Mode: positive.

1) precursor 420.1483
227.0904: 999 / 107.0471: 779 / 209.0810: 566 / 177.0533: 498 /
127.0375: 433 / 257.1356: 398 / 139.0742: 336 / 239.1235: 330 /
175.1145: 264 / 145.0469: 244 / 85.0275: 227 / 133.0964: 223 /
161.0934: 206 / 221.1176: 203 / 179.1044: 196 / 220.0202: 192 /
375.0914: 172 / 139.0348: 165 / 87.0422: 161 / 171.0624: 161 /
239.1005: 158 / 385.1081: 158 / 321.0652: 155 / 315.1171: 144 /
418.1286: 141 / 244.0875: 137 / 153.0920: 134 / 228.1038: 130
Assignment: The ion is C17H26NO11+. This scan alone may not settle the call. tR 90 s.

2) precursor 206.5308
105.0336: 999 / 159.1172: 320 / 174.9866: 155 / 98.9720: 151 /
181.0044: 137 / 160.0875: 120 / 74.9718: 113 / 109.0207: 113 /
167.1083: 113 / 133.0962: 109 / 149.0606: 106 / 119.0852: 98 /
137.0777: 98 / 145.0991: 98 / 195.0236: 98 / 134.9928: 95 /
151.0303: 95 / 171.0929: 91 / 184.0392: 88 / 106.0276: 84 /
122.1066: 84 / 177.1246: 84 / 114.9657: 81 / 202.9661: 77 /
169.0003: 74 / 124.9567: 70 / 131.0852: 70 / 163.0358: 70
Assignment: Unassigned. tR 92 s.

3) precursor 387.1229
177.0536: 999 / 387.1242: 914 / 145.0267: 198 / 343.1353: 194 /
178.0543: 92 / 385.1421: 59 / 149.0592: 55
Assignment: No confident match or formula. tR 94 s.

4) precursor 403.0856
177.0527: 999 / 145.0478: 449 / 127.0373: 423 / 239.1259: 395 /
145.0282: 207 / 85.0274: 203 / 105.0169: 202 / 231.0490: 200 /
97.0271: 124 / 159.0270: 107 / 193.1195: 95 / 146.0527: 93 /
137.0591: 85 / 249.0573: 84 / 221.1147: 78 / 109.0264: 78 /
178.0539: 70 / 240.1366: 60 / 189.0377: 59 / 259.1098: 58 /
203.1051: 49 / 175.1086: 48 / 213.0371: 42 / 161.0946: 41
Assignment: Ion formula probably C16H19O12+. This scan alone may not settle the call. Some main peaks are unassigned, so the spectrum may be mixed. tR 95 s.

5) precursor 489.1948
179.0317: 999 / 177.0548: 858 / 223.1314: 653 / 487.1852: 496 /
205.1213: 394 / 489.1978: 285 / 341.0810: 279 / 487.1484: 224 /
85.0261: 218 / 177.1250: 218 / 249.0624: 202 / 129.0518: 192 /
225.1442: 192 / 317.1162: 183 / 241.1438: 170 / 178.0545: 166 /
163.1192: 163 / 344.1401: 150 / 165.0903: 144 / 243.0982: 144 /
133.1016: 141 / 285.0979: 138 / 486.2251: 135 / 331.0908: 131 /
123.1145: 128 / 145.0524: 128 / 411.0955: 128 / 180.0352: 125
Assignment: Tentative formulas, best first: C23H29N4O8+ 0.09. Mass differences fit C12H20O10 to 165.0903. Low-mass fragments fit 133.1016 C10H13+. tR 99 s.

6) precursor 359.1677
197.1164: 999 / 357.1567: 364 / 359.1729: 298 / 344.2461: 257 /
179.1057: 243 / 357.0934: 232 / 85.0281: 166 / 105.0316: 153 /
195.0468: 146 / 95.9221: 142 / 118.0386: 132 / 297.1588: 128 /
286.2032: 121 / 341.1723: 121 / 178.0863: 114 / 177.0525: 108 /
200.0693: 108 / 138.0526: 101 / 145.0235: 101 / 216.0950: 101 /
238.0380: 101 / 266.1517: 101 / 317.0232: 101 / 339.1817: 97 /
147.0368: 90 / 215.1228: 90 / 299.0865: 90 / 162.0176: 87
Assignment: Ion formula probably C17H27O8+. This scan alone may not settle the call. tR 103 s.

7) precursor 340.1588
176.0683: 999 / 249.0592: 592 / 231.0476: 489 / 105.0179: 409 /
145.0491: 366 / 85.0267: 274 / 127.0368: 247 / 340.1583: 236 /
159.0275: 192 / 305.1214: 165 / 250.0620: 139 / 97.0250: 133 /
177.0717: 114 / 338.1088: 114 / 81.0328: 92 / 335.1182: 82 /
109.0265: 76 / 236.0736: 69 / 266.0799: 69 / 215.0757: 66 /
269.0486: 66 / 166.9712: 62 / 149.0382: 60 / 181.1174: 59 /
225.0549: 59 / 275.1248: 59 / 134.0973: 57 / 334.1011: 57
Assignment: Mass differences fit H2O + NH3 to 305.1214. Low-mass fragments fit 134.0973 C9H12N+, 105.0179 C3H5O4+. tR 105 s.

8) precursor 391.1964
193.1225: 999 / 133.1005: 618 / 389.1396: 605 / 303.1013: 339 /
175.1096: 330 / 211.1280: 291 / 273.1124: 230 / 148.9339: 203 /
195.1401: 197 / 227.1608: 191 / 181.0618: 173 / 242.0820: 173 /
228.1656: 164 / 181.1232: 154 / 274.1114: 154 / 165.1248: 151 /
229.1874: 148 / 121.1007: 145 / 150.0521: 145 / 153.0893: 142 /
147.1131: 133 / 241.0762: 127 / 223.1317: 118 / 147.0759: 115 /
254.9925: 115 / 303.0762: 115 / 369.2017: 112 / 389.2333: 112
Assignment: Ion formula probably C18H31O9+. Some main peaks are unassigned, so the spectrum may be mixed. tR 106 s.

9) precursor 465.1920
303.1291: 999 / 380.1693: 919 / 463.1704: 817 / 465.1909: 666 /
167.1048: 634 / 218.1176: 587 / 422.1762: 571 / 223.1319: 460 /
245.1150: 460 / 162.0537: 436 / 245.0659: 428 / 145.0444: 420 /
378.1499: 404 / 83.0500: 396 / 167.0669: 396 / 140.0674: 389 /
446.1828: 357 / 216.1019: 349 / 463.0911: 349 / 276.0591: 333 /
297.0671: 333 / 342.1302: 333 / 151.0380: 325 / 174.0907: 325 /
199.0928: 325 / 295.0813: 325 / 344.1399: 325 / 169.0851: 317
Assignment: Ion formula probably C18H34NaO12+. This scan alone may not settle the call. tR 108 s.

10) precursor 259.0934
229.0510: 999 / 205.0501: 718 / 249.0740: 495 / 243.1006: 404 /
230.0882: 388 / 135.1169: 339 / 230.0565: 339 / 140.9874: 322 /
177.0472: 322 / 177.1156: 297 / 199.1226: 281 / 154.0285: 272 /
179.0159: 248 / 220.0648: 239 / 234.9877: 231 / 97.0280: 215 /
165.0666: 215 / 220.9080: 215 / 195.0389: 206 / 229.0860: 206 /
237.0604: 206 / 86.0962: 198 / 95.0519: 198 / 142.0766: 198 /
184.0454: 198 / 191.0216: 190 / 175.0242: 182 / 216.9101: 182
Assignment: Low-mass fragments fit 135.1169 C10H15+, 86.0962 C5H12N+. Often a marker: 86.0962 (leucine or isoleucine immonium); isomers are possible. tR 108 s.

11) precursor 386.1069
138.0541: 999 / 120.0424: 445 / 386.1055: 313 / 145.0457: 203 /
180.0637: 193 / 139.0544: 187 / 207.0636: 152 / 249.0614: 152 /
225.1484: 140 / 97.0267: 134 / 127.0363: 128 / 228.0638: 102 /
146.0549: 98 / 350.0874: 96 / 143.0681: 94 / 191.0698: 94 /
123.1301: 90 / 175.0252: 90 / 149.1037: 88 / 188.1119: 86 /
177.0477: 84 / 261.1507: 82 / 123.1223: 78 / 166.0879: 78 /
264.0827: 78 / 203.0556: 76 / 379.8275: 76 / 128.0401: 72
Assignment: No annotation. tR 119 s.

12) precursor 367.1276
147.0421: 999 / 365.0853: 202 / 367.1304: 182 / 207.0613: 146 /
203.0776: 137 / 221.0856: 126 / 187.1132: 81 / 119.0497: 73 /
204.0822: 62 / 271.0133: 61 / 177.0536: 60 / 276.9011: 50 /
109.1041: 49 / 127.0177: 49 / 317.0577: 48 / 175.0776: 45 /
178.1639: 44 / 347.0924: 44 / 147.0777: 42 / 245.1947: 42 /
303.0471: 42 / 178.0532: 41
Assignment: The ion is C20H19N2O5+. This scan alone may not settle the call. Some main peaks are unassigned, so the spectrum may be mixed. tR 119 s.

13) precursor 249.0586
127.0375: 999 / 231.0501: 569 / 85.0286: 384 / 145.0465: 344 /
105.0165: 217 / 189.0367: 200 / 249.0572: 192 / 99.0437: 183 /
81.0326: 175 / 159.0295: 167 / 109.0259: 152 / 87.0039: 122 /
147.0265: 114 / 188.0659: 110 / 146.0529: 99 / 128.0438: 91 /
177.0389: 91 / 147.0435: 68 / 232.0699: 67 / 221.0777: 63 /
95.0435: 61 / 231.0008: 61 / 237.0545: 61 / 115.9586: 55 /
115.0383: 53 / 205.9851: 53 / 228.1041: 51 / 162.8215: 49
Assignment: The ion is C9H13O8+. This scan alone may not settle the call. Estimated probability 0.91. tR 121 s.
Annotated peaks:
  249.0572: C9H13O8+ (precursor)
  231.0501: C9H11O7+
  177.0389: C6H9O6+
  159.0295: C6H7O5+
  127.0375: C6H7O3+
  115.0383: C5H7O3+
  99.0437: C5H7O2+
  85.0286: C4H5O2+
  81.0326: C5H5O+

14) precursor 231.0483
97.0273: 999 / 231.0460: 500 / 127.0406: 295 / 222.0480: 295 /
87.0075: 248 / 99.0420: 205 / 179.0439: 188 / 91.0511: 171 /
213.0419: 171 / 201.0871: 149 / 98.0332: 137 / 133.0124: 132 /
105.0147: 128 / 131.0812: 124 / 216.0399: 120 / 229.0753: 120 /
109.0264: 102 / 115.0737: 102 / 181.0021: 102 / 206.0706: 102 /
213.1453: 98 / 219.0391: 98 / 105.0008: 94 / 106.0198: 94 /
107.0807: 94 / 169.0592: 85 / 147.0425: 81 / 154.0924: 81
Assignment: Low-mass fragments fit 87.0075 C3H3O3+. tR 121 s.

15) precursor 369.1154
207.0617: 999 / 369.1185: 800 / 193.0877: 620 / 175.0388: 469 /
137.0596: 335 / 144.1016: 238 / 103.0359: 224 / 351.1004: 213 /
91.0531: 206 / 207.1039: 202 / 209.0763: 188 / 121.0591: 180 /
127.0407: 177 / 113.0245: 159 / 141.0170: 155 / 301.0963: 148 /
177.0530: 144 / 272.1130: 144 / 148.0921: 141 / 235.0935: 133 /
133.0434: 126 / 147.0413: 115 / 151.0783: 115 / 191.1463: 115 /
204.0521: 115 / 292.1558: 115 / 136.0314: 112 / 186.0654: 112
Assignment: Ion formula probably C17H21O9+. This scan alone may not settle the call. tR 123 s.

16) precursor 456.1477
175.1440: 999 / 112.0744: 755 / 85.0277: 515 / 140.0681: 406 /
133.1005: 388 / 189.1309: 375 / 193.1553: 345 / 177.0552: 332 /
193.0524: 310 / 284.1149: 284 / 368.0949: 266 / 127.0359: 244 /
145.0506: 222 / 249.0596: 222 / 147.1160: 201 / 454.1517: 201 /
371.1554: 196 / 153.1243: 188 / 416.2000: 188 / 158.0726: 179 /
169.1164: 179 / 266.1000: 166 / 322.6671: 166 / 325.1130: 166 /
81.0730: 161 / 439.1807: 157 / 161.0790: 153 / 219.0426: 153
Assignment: Tentative formulas, best first: C18H27NNaO11+ 0.17. tR 125 s.

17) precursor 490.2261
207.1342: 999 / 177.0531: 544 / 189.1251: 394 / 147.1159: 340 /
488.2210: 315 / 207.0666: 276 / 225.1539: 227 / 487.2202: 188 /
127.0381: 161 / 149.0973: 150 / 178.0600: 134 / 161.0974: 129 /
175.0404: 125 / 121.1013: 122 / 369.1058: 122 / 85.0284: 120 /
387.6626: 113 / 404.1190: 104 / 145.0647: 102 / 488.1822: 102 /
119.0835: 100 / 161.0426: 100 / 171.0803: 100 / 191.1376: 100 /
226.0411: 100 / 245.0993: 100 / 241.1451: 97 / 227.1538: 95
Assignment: Ion formula probably C22H36NO11+. Some main peaks are unassigned, so the spectrum may be mixed. tR 133 s.

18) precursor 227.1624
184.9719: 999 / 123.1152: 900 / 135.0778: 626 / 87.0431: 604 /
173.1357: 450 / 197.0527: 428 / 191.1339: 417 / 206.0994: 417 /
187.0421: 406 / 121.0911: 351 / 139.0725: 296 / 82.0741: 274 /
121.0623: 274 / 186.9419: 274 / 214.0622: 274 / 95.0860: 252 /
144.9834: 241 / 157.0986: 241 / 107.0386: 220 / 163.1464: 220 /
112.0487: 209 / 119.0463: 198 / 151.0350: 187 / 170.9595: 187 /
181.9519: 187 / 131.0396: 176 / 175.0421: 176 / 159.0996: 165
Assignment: The ion is C13H23O3+. This scan alone may not settle the call. Some main peaks are unassigned, so the spectrum may be mixed. tR 138 s.

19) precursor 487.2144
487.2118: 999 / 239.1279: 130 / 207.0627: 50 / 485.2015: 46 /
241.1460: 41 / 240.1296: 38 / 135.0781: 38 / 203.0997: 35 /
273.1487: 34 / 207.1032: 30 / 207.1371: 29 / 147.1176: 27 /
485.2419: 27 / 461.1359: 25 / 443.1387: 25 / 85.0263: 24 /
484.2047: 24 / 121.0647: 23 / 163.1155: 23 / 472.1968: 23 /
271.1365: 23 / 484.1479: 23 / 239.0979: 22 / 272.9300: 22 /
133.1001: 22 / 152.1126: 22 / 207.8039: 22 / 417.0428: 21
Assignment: Tentative formulas, best first: C25H29F2N4O4+ 0.17. Low-mass fragments fit 147.1176 C11H15+. tR 138 s.

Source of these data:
Source: Citrus sinensis
Instrument: maXis 4G
Preparation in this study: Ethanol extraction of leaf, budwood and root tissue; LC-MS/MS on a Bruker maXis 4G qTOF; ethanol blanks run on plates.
This injection: genotype: rootstock Cleopatra Mandarin; extract: ethanol; material: Leaf; disease rating: 3; setting: orchard grove; strain: Temple scion
Project: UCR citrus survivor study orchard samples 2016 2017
